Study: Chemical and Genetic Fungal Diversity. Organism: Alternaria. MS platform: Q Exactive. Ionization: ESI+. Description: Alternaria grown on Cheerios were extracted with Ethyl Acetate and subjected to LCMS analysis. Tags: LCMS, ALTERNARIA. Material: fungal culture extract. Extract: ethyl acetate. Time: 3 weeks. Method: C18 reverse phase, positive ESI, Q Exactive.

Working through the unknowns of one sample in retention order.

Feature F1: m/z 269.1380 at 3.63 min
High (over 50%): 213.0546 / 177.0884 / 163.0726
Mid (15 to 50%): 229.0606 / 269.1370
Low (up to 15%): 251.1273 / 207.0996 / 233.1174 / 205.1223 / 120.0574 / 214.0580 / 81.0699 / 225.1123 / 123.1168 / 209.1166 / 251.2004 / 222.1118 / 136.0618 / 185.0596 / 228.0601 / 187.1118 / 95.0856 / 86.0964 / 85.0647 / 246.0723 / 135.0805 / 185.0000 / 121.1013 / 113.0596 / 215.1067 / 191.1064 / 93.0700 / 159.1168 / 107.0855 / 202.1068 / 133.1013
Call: The ion is C14H21O5+. A better scan would help confirm this. Some main peaks are unassigned, so the spectrum may be mixed.

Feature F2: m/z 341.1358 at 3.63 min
High (over 50%): 341.1357 [C18H22NaO5+ precursor]
Low (up to 15%): 261.0757 [C14H13O5+ (C4H9Na lost)] / 305.0654 / 219.0652 [C12H11O4+ (C6H11NaO lost)] / 263.0551 / 262.0792 / 306.0689 / 269.0444 / 243.0653 [C14H11O4+ (C4H11NaO lost)] / 217.0862 [C13H13O3+ (C5H9NaO2 lost)] / 220.0683 / 264.0581 / 245.0441 / 323.0752 / 287.0553 / 191.0704 [C11H11O3+ (C7H11NaO2 lost)] / 213.0547 [C13H9O3+ (C5H13NaO2 lost)] / 244.0689 / 291.0523 / 270.0473 / 324.0815 / 259.0615
Call: Best ion formula, uncertain: C18H22NaO5+. A better scan would help confirm this. Confidence 0.70.

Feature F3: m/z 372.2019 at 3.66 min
High (over 50%): 147.0652 [C6H11O4+] / 129.0546 [C6H9O3+] / 319.1538 [C18H23O5+ (2 H2O + NH3 lost)]
Mid (15 to 50%): 301.1434 [C18H21O4+ (H9NO3 lost)] / 179.1066 [C11H15O2+ (C7H15NO5 lost)] / 337.1642 [C18H25O6+ (H2O + NH3 lost)] / 101.0598 [C5H9O2+] / 111.0441 [C6H7O2+] / 161.0960 [C11H13O+] / 283.1330 [C18H19O3+ (H11NO4 lost)] / 221.1171 [C13H17O3+ (C5H13NO4 lost)] / 327.1663 / 177.1274 [C12H17O+ (C6H13NO6 lost)] / 71.0856 [C5H11+] / 99.0441 [C5H7O2+] / 175.1117 [C12H15O+ (C6H15NO6 lost)] / 255.1378 [C17H19O2+ (CH11NO5 lost)] / 57.0702 [C4H9+] / 241.1223 [C16H17O2+ (C2H13NO5 lost)] / 203.1065 [C13H15O2+ (C5H15NO5 lost)]
Low (up to 15%): 193.1225 [C12H17O2+ (C6H13NO5 lost)] / 160.0756 [C10H10NO+] / 206.0812 / 133.1011 [C10H13+] / 119.0857 [C9H11+] / 137.0598 [C8H9O2+] / 225.1599 / 353.1499 / 345.2017 / 168.1020 [C9H14NO2+] / 273.1479 [C17H21O3+ (CH9NO4 lost)] / 253.1550 / 204.0291 [C10H6NO4+ (C8H24O3 lost)] / 265.1226 / 87.0442 [C4H7O2+] / 173.0961 [C12H13O+ (C6H17NO6 lost)]
Call: C18H30NO7+; most likely C18H26O7 as [M+NH4]+. No structure assigned. Confidence 0.90.

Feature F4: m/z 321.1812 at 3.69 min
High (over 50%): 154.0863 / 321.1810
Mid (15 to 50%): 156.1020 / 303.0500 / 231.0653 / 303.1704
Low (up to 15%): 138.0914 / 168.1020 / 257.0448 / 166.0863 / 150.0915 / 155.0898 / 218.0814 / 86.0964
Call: Neutral losses: H2O to 303.1704. Candidate ion formulas, none certain: C17H25N2O4+ (68% of fragment height). If right, neutral C17H24N2O4, [M+H]+. Assuming C17H25N2O4+: assigned ions: 303.1704 C17H23N2O3+, 168.1020 C9H14NO2+, 166.0863 C9H12NO2+, 156.1020 C8H14NO2+, 154.0863 C8H12NO2+, 150.0915 C9H12NO+, 138.0914 C8H12NO+.

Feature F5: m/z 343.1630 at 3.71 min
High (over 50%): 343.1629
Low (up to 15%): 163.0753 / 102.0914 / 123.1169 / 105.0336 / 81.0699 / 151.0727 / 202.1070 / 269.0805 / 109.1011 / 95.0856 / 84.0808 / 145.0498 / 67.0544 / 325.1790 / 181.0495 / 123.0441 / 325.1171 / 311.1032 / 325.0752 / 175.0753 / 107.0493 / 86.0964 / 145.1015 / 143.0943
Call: By mass alone: 145.1015 C11H13+, 145.0498 C6H9O4+, 123.1169 C9H15+, 123.0441 C7H7O2+, 109.1011 C8H13+, 107.0493 C7H7O+, 102.0914 C5H12NO+, 95.0856 C7H11+, 86.0964 C5H12N+, 84.0808 C5H10N+, 81.0699 C6H9+, 67.0544 C5H7+. Often a marker: 86.0964 (leucine or isoleucine immonium), 84.0808 (lysine or pipecolate immonium); isomers are possible.

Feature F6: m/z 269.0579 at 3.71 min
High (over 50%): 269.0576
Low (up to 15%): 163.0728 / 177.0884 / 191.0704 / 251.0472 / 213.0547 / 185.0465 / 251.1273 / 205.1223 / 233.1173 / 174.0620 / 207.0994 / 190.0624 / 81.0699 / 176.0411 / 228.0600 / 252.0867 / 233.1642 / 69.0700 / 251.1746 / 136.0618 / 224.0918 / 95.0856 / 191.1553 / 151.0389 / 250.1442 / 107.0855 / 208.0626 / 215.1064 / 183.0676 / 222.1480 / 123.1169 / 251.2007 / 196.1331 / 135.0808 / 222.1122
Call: The ion is C13H14ClO4+. A better scan would help confirm this.

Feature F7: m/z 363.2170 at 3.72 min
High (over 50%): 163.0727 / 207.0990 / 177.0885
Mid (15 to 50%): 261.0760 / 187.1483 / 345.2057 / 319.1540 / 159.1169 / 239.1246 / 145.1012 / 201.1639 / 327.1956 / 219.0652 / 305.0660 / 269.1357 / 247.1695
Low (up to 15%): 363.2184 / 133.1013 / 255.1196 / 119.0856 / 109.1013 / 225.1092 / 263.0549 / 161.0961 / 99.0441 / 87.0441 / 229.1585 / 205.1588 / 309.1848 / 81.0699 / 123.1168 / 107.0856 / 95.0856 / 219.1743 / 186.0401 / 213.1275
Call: Best ion formula, uncertain: C21H31O5+.

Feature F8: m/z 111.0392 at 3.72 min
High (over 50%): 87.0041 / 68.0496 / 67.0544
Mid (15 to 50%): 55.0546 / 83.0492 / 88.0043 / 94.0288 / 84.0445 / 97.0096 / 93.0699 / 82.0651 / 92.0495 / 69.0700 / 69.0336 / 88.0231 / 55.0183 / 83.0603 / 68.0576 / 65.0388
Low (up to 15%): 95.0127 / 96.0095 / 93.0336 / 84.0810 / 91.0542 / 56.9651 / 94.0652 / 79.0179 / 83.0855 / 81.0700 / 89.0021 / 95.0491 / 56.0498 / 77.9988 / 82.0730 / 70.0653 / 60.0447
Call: Unassigned.

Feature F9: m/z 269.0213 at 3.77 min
High (over 50%): 269.0212 [C12H10ClO5+ precursor]
Mid (15 to 50%): 225.0313 [C11H10ClO3+ (CO2 lost)]
Low (up to 15%): 177.0883 / 163.0727 / 227.0106 [C10H8ClO4+ (C2H2O lost)] / 190.0625 [C11H10O3+•] / 184.9999 [C8H6ClO3+ (C4H4O2 lost)] / 195.0206 [C10H8ClO2+ (C2H2O3 lost)] / 207.0992 / 86.0964 / 251.0472 / 251.1275 / 251.0105 [C12H8ClO4+ (H2O lost)] / 226.0344 / 224.0227 / 252.0867 / 191.0701 / 233.1174 / 213.0544 / 205.1229 / 69.0700 / 136.0620 / 81.0699 / 240.1025 / 228.0602 / 224.0913 / 95.0855
Call: Best ion formula, uncertain: C12H10ClO5+. Confidence 0.59.

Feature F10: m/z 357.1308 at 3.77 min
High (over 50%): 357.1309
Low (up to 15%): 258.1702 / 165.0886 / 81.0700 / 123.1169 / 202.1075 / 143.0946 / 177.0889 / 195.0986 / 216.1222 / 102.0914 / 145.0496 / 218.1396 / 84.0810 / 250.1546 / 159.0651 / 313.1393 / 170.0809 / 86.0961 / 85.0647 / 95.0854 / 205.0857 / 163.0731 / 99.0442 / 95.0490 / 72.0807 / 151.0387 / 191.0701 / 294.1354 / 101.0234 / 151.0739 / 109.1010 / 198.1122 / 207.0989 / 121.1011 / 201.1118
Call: By mass alone: 170.0809 C8H12NO3+, 159.0651 C7H11O4+, 145.0496 C6H9O4+, 123.1169 C9H15+, 121.1011 C9H13+, 109.1010 C8H13+, 102.0914 C5H12NO+, 101.0234 C4H5O3+, 99.0442 C5H7O2+, 95.0854 C7H11+, 95.0490 C6H7O+, 86.0961 C5H12N+, 85.0647 C5H9O+, 84.0810 C5H10N+, 81.0700 C6H9+, 72.0807 C4H10N+. Often a marker: 84.0810 (lysine or pipecolate immonium); isomers are possible.

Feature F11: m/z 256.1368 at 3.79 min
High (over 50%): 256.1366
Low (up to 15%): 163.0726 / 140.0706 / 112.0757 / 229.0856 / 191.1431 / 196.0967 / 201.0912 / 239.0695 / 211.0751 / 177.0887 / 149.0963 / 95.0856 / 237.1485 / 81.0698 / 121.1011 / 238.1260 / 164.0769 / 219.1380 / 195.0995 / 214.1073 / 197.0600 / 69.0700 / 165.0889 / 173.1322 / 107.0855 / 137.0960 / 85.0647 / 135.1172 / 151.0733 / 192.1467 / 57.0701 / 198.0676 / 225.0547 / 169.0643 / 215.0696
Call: By mass alone: 149.0963 C10H13O+, 140.0706 C7H10NO2+, 137.0960 C9H13O+, 135.1172 C10H15+, 121.1011 C9H13+, 112.0757 C6H10NO+, 107.0855 C8H11+, 95.0856 C7H11+, 85.0647 C5H9O+, 81.0698 C6H9+, 69.0700 C5H9+, 57.0701 C4H9+.

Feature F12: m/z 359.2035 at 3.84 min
High (over 50%): 177.0883 [C7H9N6+ (C7H18O5 lost)] / 207.0989
Mid (15 to 50%): 102.0914 [C5H12NO+]
Low (up to 15%): 272.0807 / 151.0390 [C8H7O3+] / 283.1513 [C11H19N6O3+ (C3H8O2 lost)] / 123.1168 [C9H15+] / 178.0927 / 144.0809 / 86.0964 / 111.0053
Call: Best ion formula, uncertain: C14H27N6O5+. Confidence 0.90.
Ranked candidates: COCN(CO)c1nc(N(COC)COC)nc(N(COC)COC)n1 as [M+H-H2O]+: 0.30 | C=CN(COC)c1nc(N(CO)CCO)nc(N(COC)COC)n1 as [M+H]+: 0.03 | none of these: 0.67

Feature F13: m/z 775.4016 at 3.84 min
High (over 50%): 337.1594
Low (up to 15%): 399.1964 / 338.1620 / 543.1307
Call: [2M+Na]+ of C14H28N6O6, probably COCN(CO)c1nc(N(COC)COC)nc(N(COC)COC)n1. Class: Organonitrogen compounds. Another ion of the same compound would help confirm this. Confidence 0.80.

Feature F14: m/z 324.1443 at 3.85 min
High (over 50%): 188.0555 [C7H10NO5+ (C9H12O lost)] / 163.0754 [C10H11O2+ (C6H11NO4 lost)] / 210.0875 / 217.0860 [C13H13O3+ (C3H9NO3 lost)]
Mid (15 to 50%): 262.1077 [C14H16NO4+ (C2H6O2 lost)] / 244.0968 [C14H14NO3+ (C2H8O3 lost)] / 305.1652 / 152.0343 [C7H6NO3+ (C9H16O3 lost)] / 306.1337 [C16H20NO5+ (H2O lost)] / 261.0759 [C14H13O5+ (C2H9NO lost)] / 287.1548 / 249.0395 / 170.0448 [C7H8NO4+ (C9H14O2 lost)] / 192.0770 / 144.0656 [C6H10NO3+ (C10H12O3 lost)] / 102.0551 [C4H8NO2+] / 100.0394 [C4H6NO2+] / 288.1240 [C16H18NO4+ (2 H2O lost)] / 163.1125 [C11H15O+ (C5H7NO5 lost)] / 215.0706 [C13H11O3+ (C3H11NO3 lost)] / 269.1443 / 219.0654 [C12H11O4+ (C4H11NO2 lost)] / 107.0492 [C7H7O+] / 135.0804 [C9H11O+ (C7H11NO5 lost)] / 164.1163 / 187.0755 [C12H11O2+ (C4H11NO4 lost)] / 204.0782 [C12H12O3+•] / 205.0855 [C12H13O3+ (C4H9NO3 lost)] / 84.0445 [C4H6NO+] / 233.0823 / 165.1180 / 121.0648 [C8H9O+] / 262.0792 / 218.0893 / 272.0807 / 259.0597
Call: C16H22NO6+; most likely C16H21NO6 as [M+H]+. No structure assigned. Confidence 0.82.

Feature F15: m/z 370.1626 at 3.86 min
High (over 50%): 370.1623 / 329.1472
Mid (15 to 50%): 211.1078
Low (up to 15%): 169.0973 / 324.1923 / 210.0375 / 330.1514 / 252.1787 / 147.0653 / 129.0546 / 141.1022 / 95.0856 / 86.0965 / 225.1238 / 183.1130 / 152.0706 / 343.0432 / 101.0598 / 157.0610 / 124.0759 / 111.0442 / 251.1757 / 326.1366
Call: Best ion formula, uncertain: C19H25NNaO5+. A better scan would help confirm this.
